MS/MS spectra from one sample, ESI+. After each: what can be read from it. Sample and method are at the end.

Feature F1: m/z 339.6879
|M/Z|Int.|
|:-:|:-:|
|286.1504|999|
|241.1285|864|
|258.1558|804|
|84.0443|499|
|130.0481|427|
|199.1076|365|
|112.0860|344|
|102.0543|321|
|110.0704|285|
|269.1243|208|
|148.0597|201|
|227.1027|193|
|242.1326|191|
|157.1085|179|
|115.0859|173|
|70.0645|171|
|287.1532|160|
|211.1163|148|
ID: Fragments with one fitting formula: 115.0859 C5H11N2O+, 102.0543 C4H8NO2+, 84.0443 C4H6NO+, 70.0645 C4H8N+. Commonly read as 84.0443 (glutamate or glutamine fragment), 70.0645 (proline immonium), though other structures fit. RT 0.6 min.

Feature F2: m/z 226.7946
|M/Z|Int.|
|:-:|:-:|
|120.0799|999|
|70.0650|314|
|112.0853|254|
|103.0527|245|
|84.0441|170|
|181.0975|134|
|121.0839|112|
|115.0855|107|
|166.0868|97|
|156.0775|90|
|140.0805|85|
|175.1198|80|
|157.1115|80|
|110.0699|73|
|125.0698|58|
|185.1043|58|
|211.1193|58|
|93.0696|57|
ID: Not annotated. RT 0.6 min.

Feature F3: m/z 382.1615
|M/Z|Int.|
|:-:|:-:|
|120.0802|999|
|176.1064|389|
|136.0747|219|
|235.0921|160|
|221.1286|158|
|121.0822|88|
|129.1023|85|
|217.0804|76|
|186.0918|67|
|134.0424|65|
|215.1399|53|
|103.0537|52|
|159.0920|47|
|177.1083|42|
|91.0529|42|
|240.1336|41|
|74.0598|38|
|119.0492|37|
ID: Tentatively Phe-Thr-Asp, CC(O)C(NC(=O)C(N)Cc1ccccc1)C(=O)NC(CC(=O)O)C(=O)O or a related isomer (C17H23N3O7, [M+H]+). Likely class: Polypeptides. RT 0.7 min.
Chance of each structure for C17H23N3O7 [M+H]+: Phe-Thr-Asp, CC(O)C(NC(=O)C(N)Cc1ccccc1)C(=O)NC(CC(=O)O)C(=O)O (0.64) | other (0.36)
Peaks: m/z 91.0529 C7H7+ | m/z 103.0537 C8H7+ | m/z 136.0747 C8H10NO+ | m/z 159.0920 C10H11N2+ | m/z 176.1064 C11H14NO+ | m/z 186.0918 C12H12NO+ | m/z 215.1399 C10H19N2O3+ | m/z 217.0804 C8H13N2O5+ | m/z 221.1286 C12H17N2O2+ | m/z 235.0921 C8H15N2O6+ | m/z 240.1336 C11H18N3O3+

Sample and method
Source: Mus musculus
MS platform: impact
Method: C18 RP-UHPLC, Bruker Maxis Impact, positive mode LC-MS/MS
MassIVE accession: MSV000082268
